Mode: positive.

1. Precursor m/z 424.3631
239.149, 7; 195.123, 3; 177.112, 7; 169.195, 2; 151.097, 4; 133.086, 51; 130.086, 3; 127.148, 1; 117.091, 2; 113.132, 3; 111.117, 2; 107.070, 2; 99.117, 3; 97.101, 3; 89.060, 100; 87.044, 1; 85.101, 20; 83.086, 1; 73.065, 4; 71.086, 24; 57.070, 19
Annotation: Tentatively Laureth-5, CCCCCCCCCCCCOCCOCCOCCOCCOCCO or a related isomer (C22H46O6, [M+NH4]+). Likely class: Organooxygen compounds. Retention 53 s.
Structure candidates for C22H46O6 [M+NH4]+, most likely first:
- 0.69 Laureth-5, CCCCCCCCCCCCOCCOCCOCCOCCOCCO
- 0.07 CCCCCC(C)CCCCCOCCOCCOCCOCCOCCO
- 0.06 CCCCCCCCC(C)CCOCCOCCOCCOCCOCCO
- 0.03 CCCCCCC(C)CCCCOCCOCCOCCOCCOCCO
- 0.15 not listed
Peak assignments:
- 57.070 C4H9+
- 71.086 C5H11+
- 85.101 C6H13+
- 239.149 C10H23O6+ (loss of C12H27N)

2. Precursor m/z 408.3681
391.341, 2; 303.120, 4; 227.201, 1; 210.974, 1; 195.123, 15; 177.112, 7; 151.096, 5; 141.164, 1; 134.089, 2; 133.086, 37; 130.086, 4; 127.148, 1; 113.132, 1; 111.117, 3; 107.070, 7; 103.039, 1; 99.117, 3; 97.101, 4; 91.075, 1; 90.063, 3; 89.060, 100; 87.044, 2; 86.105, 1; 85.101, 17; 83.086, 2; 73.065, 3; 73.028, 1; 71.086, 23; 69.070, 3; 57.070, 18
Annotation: Tentatively 2-[2-[2-(2-tetradecoxyethoxy)ethoxy]ethoxy]ethanol, CCCCCCCCCCCCCCOCCOCCOCCOCCO or a related isomer (C22H46O5, [M+NH4]+). Likely class: Organooxygen compounds. Retention 55 s.
Structure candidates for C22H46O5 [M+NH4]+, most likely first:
- 0.68 2-[2-[2-(2-tetradecoxyethoxy)ethoxy]ethoxy]ethanol, CCCCCCCCCCCCCCOCCOCCOCCOCCO
- 0.32 not listed
Peak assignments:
- 57.070 C4H9+
- 71.086 C5H11+
- 85.101 C6H13+
- 107.070 C4H11O3+
- 151.096 C6H15O4+
- 195.123 C8H19O5+

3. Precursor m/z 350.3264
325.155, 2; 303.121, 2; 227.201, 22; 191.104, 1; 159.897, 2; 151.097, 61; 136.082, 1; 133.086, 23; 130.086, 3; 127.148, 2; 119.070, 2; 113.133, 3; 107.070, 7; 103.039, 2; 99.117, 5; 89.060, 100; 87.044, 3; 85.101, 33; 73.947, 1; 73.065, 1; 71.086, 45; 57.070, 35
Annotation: Tentatively 2-[2-(2-tridecoxyethoxy)ethoxy]ethanol, CCCCCCCCCCCCCOCCOCCOCCO or a related isomer (C19H40O4, [M+NH4]+). Likely class: Organooxygen compounds. Retention 55 s.
Structure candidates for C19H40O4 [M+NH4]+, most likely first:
- 0.57 2-[2-(2-tridecoxyethoxy)ethoxy]ethanol, CCCCCCCCCCCCCOCCOCCOCCO
- 0.07 2-[2-[2-(11-methyldodecoxy)ethoxy]ethoxy]ethanol, CC(C)CCCCCCCCCCOCCOCCOCCO
- 0.36 not listed
Peak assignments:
- 57.070 C4H9+
- 71.086 C5H11+
- 85.101 C6H13+
- 99.117 C7H15+
- 107.070 C4H11O3+
- 151.097 C6H15O4+ (loss of C13H29N)

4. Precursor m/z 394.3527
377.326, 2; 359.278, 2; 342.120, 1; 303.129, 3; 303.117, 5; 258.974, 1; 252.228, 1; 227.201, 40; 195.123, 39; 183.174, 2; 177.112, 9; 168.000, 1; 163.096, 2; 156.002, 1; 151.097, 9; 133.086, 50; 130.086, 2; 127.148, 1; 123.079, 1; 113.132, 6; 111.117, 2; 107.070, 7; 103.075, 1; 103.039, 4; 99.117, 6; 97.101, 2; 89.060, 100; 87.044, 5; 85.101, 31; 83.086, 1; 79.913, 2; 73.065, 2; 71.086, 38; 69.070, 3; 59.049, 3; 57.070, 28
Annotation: C21H48NO5+; most likely C21H44O5 as [M+NH4]+. No structure assigned. Likely class: Organooxygen compounds. Retention 56 s.
Structure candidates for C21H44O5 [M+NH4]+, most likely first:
- 0.13 2-[2-[2-(2-tridecoxyethoxy)ethoxy]ethoxy]ethanol, CCCCCCCCCCCCCOCCOCCOCCOCCO
- 0.06 2-[2-[2-(2-tridecan-7-yloxyethoxy)ethoxy]ethoxy]ethanol, CCCCCCC(CCCCCC)OCCOCCOCCOCCO
- 0.04 CCCCCCCCCCCC(C)OCCOCCOCCOCCO (in silico)
- 0.77 not listed
Peak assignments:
- 57.070 C4H9+
- 71.086 C5H11+
- 85.101 C6H13+
- 87.044 C4H7O2+
- 99.117 C7H15+
- 103.039 C4H7O3+
- 107.070 C4H11O3+
- 113.132 C8H17+
- 151.097 C6H15O4+
- 195.123 C8H19O5+ (loss of C13H29N)

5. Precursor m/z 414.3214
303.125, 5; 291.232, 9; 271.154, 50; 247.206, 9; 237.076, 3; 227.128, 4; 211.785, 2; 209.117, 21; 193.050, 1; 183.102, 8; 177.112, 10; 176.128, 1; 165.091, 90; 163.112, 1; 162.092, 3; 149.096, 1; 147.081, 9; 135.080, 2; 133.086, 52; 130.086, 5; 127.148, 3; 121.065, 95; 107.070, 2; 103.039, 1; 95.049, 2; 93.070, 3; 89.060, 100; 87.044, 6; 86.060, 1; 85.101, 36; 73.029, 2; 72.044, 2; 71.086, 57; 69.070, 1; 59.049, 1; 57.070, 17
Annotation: Tentatively nonoxynol 4, CCCCCCCCCc1ccc(OCCOCCOCCOCCO)cc1 or a related isomer (C23H40O5, [M+NH4]+). Retention 61 s.
Structure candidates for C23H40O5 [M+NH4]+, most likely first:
- 0.30 CCCCCCC(C)(C)c1ccc(OCCOCCOCCOCCO)cc1
- 0.15 nonoxynol 4, CCCCCCCCCc1ccc(OCCOCCOCCOCCO)cc1
- 0.55 not listed
Peak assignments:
- 57.070 C4H9+
- 71.086 C5H11+
- 85.101 C6H13+
- 87.044 C4H7O2+
- 121.065 C8H9O+
- 147.081 C10H11O+
- 165.091 C10H13O2+
- 183.102 C10H15O3+
- 209.117 C12H17O3+
- 271.154 C14H23O5+ (loss of C9H21N)

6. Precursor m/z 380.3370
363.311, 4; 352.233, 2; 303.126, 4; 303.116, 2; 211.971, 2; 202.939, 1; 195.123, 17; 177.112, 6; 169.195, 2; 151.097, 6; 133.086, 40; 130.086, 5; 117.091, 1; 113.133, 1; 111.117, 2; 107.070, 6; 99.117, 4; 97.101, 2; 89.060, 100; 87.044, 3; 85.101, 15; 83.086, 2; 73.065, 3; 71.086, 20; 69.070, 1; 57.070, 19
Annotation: [M+NH4]+ of C20H42O5; probably 3,6,9,12-Tetraoxatetracosan-1-ol, CCCCCCCCCCCCOCCOCCOCCOCCO or a near isomer. Likely class: Organooxygen compounds. Retention 62 s.
Structure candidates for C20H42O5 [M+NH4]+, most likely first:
- 0.81 3,6,9,12-Tetraoxatetracosan-1-ol, CCCCCCCCCCCCOCCOCCOCCOCCO
- 0.05 2-[2-[2-[2-(5-methylundecoxy)ethoxy]ethoxy]ethoxy]ethanol, CCCCCCC(C)CCCCOCCOCCOCCOCCO
- 0.14 not listed
Peak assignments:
- 57.070 C4H9+
- 71.086 C5H11+
- 85.101 C6H13+
- 107.070 C4H11O3+
- 151.097 C6H15O4+
- 195.123 C8H19O5+ (loss of C12H27N)

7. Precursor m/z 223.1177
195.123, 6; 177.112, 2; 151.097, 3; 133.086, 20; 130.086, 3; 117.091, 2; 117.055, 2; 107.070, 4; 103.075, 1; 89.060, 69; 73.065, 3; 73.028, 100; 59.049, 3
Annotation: Likely 2-[2-[2-(2-hydroxyethoxy)ethoxy]ethoxy]ethyl formate, O=COCCOCCOCCOCCO (C9H18O6, [M+H]+). Likely class: Carboxylic acids and derivatives. Retention 64 s.
Structure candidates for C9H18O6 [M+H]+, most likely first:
- 0.76 2-[2-[2-(2-hydroxyethoxy)ethoxy]ethoxy]ethyl formate, O=COCCOCCOCCOCCO
- 0.24 not listed
Peak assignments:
- 73.028 C3H5O2+ (loss of C6H14O4)
- 89.060 C4H9O2+ from *CCOCCO
- 107.070 C4H11O3+ (loss of C5H8O3)
- 133.086 C6H13O3+ from *CCOCCOCCO
- 195.123 C8H19O5+ (loss of CO)

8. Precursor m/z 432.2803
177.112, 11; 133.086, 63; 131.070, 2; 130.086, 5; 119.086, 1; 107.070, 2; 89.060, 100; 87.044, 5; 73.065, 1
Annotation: Likely Nonaethylene glycol, OCCOCCOCCOCCOCCOCCOCCOCCOCCO (C18H38O10, [M+NH4]+). Likely class: Organooxygen compounds. Retention 68 s.
Structure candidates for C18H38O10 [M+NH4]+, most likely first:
- 0.87 Nonaethylene glycol, OCCOCCOCCOCCOCCOCCOCCOCCOCCO
- 0.13 not listed
Peak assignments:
- 87.044 C4H7O2+
- 89.060 C4H9O2+ from *CCOCCO
- 133.086 C6H13O3+ from *CCOCCOCCO
- 177.112 C8H17O4+ from *CCOCCOCCOCCO

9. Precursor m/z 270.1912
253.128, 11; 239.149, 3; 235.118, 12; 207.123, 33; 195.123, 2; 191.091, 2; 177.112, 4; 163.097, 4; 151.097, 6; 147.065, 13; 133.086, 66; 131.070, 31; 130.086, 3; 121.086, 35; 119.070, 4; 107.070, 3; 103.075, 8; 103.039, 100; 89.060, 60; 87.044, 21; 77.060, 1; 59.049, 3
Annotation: Likely 2,5,8,11,14-Pentaoxahexadecan-16-ol, COCCOCCOCCOCCOCCO (C11H24O6, [M+NH4]+). Likely class: Organooxygen compounds. This scan alone may not settle the call. Retention 70 s.
Structure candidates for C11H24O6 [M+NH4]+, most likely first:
- 0.86 2,5,8,11,14-Pentaoxahexadecan-16-ol, COCCOCCOCCOCCOCCO
- 0.14 not listed
Peak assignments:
- 87.044 C4H7O2+ (loss of C7H21NO4)
- 89.060 C4H9O2+ (loss of C7H19NO4)
- 103.039 C4H7O3+ (loss of C7H21NO3)
- 103.075 C5H11O2+ from *CCOCCOC
- 119.070 C5H11O3+ (loss of C6H17NO3)
- 121.086 C5H13O3+ (loss of C6H15NO3)
- 131.070 C6H11O3+ (loss of C5H17NO3)
- 133.086 C6H13O3+ (loss of C5H15NO3)
- 147.065 C6H11O4+ (loss of C5H17NO2)
- 151.097 C6H15O4+ from *OCCOCCOCCO
- 207.123 C9H19O5+ (loss of C2H9NO)

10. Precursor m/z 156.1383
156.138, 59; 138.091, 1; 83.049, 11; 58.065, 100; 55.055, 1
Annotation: Likely Triacetonamine, CC1(C)CC(=O)CC(C)(C)N1 (C9H17NO, [M+H]+). Likely class: Piperidines. Retention 77 s.
Structure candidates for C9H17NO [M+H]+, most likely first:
- 0.85 Triacetonamine, CC1(C)CC(=O)CC(C)(C)N1
- 0.15 not listed
Peak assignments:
- 58.065 C3H8N+ (loss of C6H10O)
- 83.049 C5H7O+ (loss of C4H11N)
- 156.138 C9H18NO+ precursor

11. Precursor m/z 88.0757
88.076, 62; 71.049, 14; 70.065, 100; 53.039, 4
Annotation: C4H10NO+; most likely C4H9NO as [M+H]+. No structure assigned. This scan alone may not settle the call. Retention 128 s.
Structure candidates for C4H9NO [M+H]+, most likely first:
- 0.12 3-iminobutan-2-ol, CC(=N)C(C)O
- 0.07 4-iminobutan-2-ol, CC(O)CC=N
- 0.05 4-iminobutan-1-ol, N=CCCCO
- 0.76 not listed
Peak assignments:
- 70.065 C4H8N+ (loss of H2O)
- 71.049 C4H7O+ (loss of NH3)
- 88.076 C4H10NO+ precursor

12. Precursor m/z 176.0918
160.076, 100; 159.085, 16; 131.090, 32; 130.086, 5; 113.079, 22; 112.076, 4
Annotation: Tentative composition C7H14NO4+. Some main peaks are unassigned, so the spectrum may be mixed. Retention 136 s.

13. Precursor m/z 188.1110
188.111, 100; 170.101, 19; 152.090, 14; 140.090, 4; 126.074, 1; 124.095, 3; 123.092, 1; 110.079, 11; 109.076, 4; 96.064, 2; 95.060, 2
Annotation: The ion is C8H15N2O3+. The selected precursor is its M+1 isotope peak. Retention 176 s.

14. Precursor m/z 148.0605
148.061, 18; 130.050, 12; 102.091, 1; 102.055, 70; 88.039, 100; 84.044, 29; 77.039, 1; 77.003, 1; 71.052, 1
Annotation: Tentatively glutamic acid, NC(CCC(=O)O)C(=O)O (C5H9NO4, [M+H]+). Likely class: Carboxylic acids and derivatives. Retention 207 s.
Structure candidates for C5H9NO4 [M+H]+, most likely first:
- 0.50 glutamic acid, NC(CCC(=O)O)C(=O)O
- 0.08 CC(N)(CC(=O)O)C(=O)O
- 0.07 3-Aminopentanedioic acid, NC(CC(=O)O)CC(=O)O
- 0.03 N-methyl-d-aspartic acid, CNC(CC(=O)O)C(=O)O
- 0.32 not listed
Peak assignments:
- 84.044 C4H6NO+ (loss of CH2O2 + H2O)
- 88.039 C3H6NO2+ (loss of C2H4O2)
- 102.055 C4H8NO2+ (loss of CH2O2)
- 130.050 C5H8NO3+ (loss of H2O)
- 148.061 C5H10NO4+ precursor

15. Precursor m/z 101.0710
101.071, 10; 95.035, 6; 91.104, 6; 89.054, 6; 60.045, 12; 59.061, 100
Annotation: C4H9N2O+; most likely C4H8N2O as [M+H]+. No structure assigned. Retention 225 s.
Peak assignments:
- 59.061 C2H7N2+ (loss of C2H2O)
- 60.045 C2H6NO+ (loss of C2H3N)
- 101.071 C4H9N2O+ precursor

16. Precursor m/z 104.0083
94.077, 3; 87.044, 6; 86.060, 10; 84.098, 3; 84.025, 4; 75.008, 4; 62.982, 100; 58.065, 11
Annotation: No confident match or formula. Retention 363 s.

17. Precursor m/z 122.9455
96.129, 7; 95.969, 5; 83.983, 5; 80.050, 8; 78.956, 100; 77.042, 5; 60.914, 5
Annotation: Likely inorganic or metal-containing ion. Retention 384 s.

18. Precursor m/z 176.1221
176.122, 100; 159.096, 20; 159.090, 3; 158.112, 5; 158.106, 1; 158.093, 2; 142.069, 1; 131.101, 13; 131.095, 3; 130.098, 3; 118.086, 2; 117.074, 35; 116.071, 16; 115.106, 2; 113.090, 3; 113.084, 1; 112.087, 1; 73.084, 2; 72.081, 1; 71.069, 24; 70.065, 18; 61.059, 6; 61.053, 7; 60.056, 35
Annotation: The ion is C6H15N4O2+. The selected precursor is its M+1 isotope peak. Retention 567 s.

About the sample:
Species: Komagataella phaffii
MS platform: Q Exactive HF
Method: ZIC-pHILIC positive DDA low mass range, NCE 30
Project: Komagataella phaffii metabolites Zic-pHILIC
Repository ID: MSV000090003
